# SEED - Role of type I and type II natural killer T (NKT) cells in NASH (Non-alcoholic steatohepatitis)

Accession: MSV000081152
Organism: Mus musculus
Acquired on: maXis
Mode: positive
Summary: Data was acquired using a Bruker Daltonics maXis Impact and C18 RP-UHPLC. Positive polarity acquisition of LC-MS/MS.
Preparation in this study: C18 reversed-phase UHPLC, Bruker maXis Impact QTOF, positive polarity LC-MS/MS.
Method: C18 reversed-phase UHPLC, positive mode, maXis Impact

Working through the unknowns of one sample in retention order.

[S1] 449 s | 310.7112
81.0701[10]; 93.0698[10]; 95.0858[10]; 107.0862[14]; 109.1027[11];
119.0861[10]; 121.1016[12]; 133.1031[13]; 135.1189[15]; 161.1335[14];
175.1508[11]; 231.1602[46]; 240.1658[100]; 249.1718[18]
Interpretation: By mass alone: 109.1027 C8H13+. No confident formula. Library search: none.

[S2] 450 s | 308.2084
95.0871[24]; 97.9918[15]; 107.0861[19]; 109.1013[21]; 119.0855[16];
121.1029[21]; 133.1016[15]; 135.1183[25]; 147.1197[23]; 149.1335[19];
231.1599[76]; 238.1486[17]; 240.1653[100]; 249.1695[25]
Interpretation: By mass alone: 135.1183 C10H15+, 121.1029 C9H13+, 95.0871 C7H11+. No confident formula. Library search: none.

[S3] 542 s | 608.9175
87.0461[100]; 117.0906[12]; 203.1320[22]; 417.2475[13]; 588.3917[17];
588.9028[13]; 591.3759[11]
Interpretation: Likely siloxane background ion. A better scan would help confirm this. (p = 0.93)

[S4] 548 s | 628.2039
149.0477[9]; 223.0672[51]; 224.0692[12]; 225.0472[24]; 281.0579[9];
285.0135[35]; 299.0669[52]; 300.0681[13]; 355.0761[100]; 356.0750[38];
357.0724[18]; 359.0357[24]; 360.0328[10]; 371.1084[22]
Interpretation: Likely siloxane background ion. A better scan would help confirm this. (p = 0.79)

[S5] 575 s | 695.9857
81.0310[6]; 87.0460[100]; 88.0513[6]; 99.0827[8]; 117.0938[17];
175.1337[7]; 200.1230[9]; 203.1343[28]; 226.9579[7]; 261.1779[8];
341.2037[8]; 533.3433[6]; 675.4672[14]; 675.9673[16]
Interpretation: By mass alone: 99.0827 C6H11O+, 87.0460 C4H7O2+. No confident formula. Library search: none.

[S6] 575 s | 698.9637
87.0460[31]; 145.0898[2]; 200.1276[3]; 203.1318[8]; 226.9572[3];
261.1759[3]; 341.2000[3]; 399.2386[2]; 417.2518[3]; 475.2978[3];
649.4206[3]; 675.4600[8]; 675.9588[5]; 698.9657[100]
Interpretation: Likely siloxane background ion. A better scan would help confirm this. (p = 0.75)

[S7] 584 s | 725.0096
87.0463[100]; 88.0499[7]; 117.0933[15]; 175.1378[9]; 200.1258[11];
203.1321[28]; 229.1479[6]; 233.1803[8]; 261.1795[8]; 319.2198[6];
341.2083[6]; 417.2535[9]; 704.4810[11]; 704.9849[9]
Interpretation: By mass alone: 117.0933 C6H13O2+, 87.0463 C4H7O2+. No confident formula. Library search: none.

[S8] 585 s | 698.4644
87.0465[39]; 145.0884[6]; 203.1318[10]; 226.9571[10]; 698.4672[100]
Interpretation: Likely siloxane background ion. A better scan would help confirm this. (p = 0.88)

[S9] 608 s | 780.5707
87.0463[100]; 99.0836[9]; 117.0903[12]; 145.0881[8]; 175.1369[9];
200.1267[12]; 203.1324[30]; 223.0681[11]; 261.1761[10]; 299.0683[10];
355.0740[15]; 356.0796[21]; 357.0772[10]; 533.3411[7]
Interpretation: By mass alone: 87.0463 C4H7O2+. No confident formula. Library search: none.

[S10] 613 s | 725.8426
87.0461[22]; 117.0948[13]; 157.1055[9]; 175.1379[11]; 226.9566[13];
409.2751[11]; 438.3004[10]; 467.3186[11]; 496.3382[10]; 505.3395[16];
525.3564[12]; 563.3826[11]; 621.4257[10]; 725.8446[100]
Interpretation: By mass alone: 87.0461 C4H7O2+. No confident formula. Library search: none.

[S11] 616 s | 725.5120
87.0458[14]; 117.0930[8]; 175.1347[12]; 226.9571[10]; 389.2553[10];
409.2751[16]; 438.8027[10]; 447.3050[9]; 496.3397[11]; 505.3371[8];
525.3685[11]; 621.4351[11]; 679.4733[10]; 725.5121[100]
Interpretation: Losses from the precursor: C2H6O to 679.4733. By mass alone: 87.0458 C4H7O2+. No confident formula. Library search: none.

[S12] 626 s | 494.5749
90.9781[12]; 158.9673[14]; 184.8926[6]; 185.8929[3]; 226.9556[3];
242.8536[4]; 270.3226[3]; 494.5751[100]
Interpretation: Likely inorganic or metal-containing ion. (p = 0.80)

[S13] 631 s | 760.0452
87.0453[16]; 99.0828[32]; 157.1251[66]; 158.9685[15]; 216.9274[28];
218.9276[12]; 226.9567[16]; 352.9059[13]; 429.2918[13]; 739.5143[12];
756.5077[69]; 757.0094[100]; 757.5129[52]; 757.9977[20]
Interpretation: By mass alone: 99.0828 C6H11O+, 87.0453 C4H7O2+. No confident formula. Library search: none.

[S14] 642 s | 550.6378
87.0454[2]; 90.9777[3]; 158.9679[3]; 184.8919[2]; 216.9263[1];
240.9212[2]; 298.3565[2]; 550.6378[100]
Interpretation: Likely inorganic or metal-containing ion. (p = 0.80)

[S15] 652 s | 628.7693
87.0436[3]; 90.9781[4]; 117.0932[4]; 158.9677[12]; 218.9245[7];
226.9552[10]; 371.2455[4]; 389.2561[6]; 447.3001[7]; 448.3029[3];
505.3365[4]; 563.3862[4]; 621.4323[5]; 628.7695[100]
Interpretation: Likely inorganic or metal-containing ion. A better scan would help confirm this. (p = 0.71)
